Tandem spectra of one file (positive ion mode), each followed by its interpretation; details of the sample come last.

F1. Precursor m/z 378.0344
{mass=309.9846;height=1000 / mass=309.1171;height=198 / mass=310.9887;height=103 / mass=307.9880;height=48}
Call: Reads as inorganic or metal-containing ion. This scan alone may not settle the call. Elutes at 1795 s. CE 35.

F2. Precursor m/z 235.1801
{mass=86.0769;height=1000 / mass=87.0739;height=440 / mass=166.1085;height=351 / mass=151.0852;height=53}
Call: Best ion formula, uncertain: C14H23N2O+. This scan alone may not settle the call. Some main peaks are unassigned, so the spectrum may be mixed. Elutes at 1792 s. CE 35.

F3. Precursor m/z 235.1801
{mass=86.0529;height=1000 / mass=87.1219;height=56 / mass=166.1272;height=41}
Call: Best ion formula, uncertain: C14H23N2O+. Some main peaks are unassigned, so the spectrum may be mixed. Elutes at 1794 s. CE 35.

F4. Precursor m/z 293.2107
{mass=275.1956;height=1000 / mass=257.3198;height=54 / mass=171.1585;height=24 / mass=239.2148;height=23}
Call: Composition C18H29O3+; not identified further. This scan alone may not settle the call. Some main peaks are unassigned, so the spectrum may be mixed. Elutes at 1796 s. CE 35.

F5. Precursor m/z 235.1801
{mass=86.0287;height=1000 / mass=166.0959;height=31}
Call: Best ion formula, uncertain: C14H23N2O+. This scan alone may not settle the call. Some main peaks are unassigned, so the spectrum may be mixed. Elutes at 1795 s. CE 35.

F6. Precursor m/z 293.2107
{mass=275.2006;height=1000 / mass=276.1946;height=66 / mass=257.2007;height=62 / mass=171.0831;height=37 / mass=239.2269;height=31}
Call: Best ion formula, uncertain: C18H29O3+. This scan alone may not settle the call. Elutes at 1791 s. CE 35.
Fragment ions: 275.2006 C18H27O2+ loss of H2O

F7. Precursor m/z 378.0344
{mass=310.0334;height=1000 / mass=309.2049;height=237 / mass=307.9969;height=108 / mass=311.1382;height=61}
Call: Reads as inorganic or metal-containing ion. This scan alone may not settle the call. Elutes at 1791 s. CE 35.

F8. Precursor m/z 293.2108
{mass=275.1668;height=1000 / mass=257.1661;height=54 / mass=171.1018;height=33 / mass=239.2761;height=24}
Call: Best ion formula, uncertain: C18H29O3+. This scan alone may not settle the call. Some main peaks are unassigned, so the spectrum may be mixed. Elutes at 1794 s. CE 35.

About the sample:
Listed for the study as a whole: Jatropha curcas, blank sample
Acquired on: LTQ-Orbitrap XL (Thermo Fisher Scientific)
This injection: dev stage: stage 2; tissue: fruit; organism: Jatropha curcas
Dataset: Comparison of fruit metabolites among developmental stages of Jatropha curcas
